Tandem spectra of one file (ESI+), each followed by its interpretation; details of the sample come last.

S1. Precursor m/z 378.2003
70.0650:100 C4H8N+ | 71.0683:7 | 72.0810:14 C4H10N+ | 84.0444:5 C4H6NO+ | 86.0966:73 C5H12N+ | 87.0555:8 C3H7N2O+ | 115.0512:6 C4H7N2O2+ | 115.0863:7 C5H11N2O+ | 118.0867:7 C5H12NO2+ | 120.0806:29 C8H10N+ | 121.0848:5 | 125.0707:8 C6H9N2O+ | 132.1029:9 C6H14NO2+ | 157.0622:10 C6H9N2O3+ | 159.0914:6 C10H11N2+ | 166.0871:5 C9H12NO2+ | 167.0821:15 C8H11N2O2+ | 175.0716:11 C6H11N2O4+ | 183.1488:6 C10H19N2O+ loss of C9H9NO4 | 184.1087:10 C8H14N3O2+ loss of C11H14O3 | 185.1657:13 C10H21N2O+ loss of C9H7NO4 | 195.0770:7 C9H11N2O3+ loss of C10H17NO2 | 201.1237:6 C9H17N2O3+ loss of C10H11NO2 | 203.0664:14 C7H11N2O5+ loss of C12H17N | 212.1027:36 C9H14N3O3+ loss of C10H14O2 | 213.1055:5 | 213.1599:23 C11H21N2O2+ loss of C8H7NO3 | 217.1346:7 C13H17N2O+ loss of C6H11NO4 | 229.1551:91 C11H21N2O3+ loss of C8H7NO2 | 230.1573:16 | 245.1292:10 C14H17N2O2+ loss of C5H11NO3 | 278.1558:11 | 309.1424:9 C15H21N2O5+ loss of C4H7N | 316.1481:6 | 369.6873:9 | 376.2242:28
Best ion formula, uncertain: C19H28N3O5+. The call may need more than this one scan. Observed at 309 s.
Chance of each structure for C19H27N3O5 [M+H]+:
- Tyr-Pro-Val, CC(C)C(NC(=O)C1CCCN1C(=O)C(N)Cc1ccc(O)cc1)C(=O)O, p=46%
- other, p=54%

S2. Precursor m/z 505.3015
70.0653:24 C4H8N+ | 86.0967:8 C5H12N+ | 136.0761:24 C8H10NO+ | 137.0791:2 | 183.1499:2 | 229.1551:100 C11H21N2O3+ | 230.1582:12 | 249.1602:6 C14H21N2O2+ | 277.1548:3 | 505.3022:3 C26H41N4O6+ precursor
Tentatively CCC(C)C(NC(=O)C1CCCN1C(=O)C(NC(=O)C(N)Cc1ccc(O)cc1)C(C)CC)C(=O)O or a related isomer (C26H40N4O6, [M+H]+). Observed at 317 s.

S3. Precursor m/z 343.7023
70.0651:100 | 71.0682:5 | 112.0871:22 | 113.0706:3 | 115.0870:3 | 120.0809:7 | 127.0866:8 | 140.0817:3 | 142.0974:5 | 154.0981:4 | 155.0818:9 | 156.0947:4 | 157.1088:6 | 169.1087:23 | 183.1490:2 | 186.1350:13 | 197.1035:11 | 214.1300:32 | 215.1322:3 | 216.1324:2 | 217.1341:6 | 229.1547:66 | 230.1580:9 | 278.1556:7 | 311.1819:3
Small ions: 120.0809 C8H10N+, 70.0651 C4H8N+. No formula scored well. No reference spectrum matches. Observed at 319 s.

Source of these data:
Organism or sample type: Burkholderia
Mass spectrometer: impact
Strain: Burkholderia cenocepacia J2315
Time: 24 h
Extract: solid-phase extraction
Medium: LB
Title: Burkholderia trimethoprim LB
Tags: Burkholderia, Trimethoprim
